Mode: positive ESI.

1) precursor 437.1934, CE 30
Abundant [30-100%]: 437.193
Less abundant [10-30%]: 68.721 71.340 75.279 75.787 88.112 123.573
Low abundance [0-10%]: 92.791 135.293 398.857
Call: Ion formula C24H30NaO6+; adduct and structure open. Another ion of the same compound would help confirm this. The spectrum may be mixed. Retention 1.7 min.

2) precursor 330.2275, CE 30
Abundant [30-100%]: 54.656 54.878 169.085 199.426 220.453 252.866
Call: Ion formula C17H32NO5+; adduct and structure open. This scan alone may not settle the call. Some main peaks are unassigned, so the spectrum may be mixed. The spectrum may be mixed. Retention 1.7 min.

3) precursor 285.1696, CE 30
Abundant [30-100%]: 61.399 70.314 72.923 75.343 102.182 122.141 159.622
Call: Best ion formula, uncertain: C15H25O5+. This scan alone may not settle the call. Some main peaks are unassigned, so the spectrum may be mixed. The spectrum may be mixed. Retention 1.7 min.

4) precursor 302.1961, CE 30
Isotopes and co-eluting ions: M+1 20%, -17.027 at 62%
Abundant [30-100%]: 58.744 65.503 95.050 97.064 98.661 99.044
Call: Ion formula C15H28NO5+; adduct and structure open. Confidence 0.98. Retention 1.7 min.
Peak formulas, by exact mass: 95.050: C6H7O+; 97.064: C6H9O+; 99.044: C5H7O2+

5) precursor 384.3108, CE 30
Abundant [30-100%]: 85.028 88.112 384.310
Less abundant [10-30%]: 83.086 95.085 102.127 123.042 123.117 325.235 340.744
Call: Ion formula C22H42NO4+; adduct and structure open. Class: Fatty Acyls. Confidence 0.97. The spectrum may be mixed. Retention 1.7 min.
Peak formulas, by exact mass: 83.086: C6H11+; 85.028: C4H5O2+; 88.112: C5H14N+; 95.085: C7H11+; 102.127: C6H16N+; 123.117: C9H15+; 384.310: C22H42NO4+ (precursor)

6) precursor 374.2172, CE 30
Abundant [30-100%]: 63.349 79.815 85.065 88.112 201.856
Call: Best ion formula, uncertain: C18H32NO7+. This scan alone may not settle the call. Confidence 0.84. The spectrum may be mixed. Retention 1.7 min.
Peak formulas, by exact mass: 85.065: C5H9O+; 88.112: C5H14N+

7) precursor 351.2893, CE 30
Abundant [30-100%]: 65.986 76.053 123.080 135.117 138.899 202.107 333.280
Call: Best ion formula, uncertain: C22H39O3+. The spectrum may be mixed. Retention 1.7 min.

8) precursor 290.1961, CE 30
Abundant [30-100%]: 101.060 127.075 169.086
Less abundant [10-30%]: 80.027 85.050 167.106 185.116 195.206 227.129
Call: Ion C14H28NO5+, likely [M+NH4]+ of C14H24O5; structure open. Some main peaks are unassigned, so the spectrum may be mixed. The spectrum may be mixed. Retention 1.7 min.

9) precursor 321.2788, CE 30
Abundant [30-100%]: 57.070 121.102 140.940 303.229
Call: Ion formula C21H37O2+; adduct and structure open. This scan alone may not settle the call. The spectrum may be mixed. Retention 1.7 min.

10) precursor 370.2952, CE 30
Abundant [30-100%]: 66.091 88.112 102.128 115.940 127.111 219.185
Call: Best ion formula, uncertain: C21H40NO4+. This scan alone may not settle the call. Confidence 0.82. The spectrum may be mixed. Retention 1.7 min.
Peak formulas, by exact mass: 88.112: C5H14N+; 102.128: C6H16N+; 127.111: C8H15O+

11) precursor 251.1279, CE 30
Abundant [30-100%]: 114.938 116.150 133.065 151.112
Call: Best ion formula, uncertain: C14H19O4+. Confidence 0.72. The spectrum may be mixed. Retention 1.7 min.
Peak formulas, by exact mass: 133.065: C9H9O+; 151.112: C10H15O+

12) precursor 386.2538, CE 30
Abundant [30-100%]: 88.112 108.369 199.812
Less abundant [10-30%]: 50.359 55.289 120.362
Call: Best ion formula, uncertain: C20H36NO6+. This scan alone may not settle the call. Some main peaks are unassigned, so the spectrum may be mixed. The spectrum may be mixed. Retention 1.7 min.

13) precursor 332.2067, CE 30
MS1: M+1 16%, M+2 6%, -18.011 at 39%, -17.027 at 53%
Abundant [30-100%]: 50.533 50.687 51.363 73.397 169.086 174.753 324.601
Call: Best ion formula, uncertain: C16H30NO6+. This scan alone may not settle the call. Some main peaks are unassigned, so the spectrum may be mixed. Retention 1.7 min.

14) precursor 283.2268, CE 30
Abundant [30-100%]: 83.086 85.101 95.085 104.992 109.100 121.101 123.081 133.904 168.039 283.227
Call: Best ion formula, uncertain: C17H31O3+. This scan alone may not settle the call. Confidence 0.85. The spectrum may be mixed. Retention 1.7 min.
Peak formulas, by exact mass: 83.086: C6H11+; 85.101: C6H13+; 95.085: C7H11+; 109.100: C8H13+; 121.101: C9H13+; 123.081: C8H11O+; 283.227: C17H31O3+ (precursor)

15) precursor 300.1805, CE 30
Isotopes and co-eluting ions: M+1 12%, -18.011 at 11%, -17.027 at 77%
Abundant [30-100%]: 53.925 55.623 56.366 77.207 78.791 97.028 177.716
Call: Ion formula C15H26NO5+; adduct and structure open. This scan alone may not settle the call. Some main peaks are unassigned, so the spectrum may be mixed. Retention 1.7 min.

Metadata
Organism or sample type: Caenorhabditis elegans
MS platform: Thermo Orbitrap ID-X Tribrid
Genotype: osm-8(dr170) mutant
Medium: NGM plates with OP50, 51 mM NaCl
Material: whole worms (day 1 adults)
Time: day 1 adult
Method: positive mode lipidomics, C18
Sample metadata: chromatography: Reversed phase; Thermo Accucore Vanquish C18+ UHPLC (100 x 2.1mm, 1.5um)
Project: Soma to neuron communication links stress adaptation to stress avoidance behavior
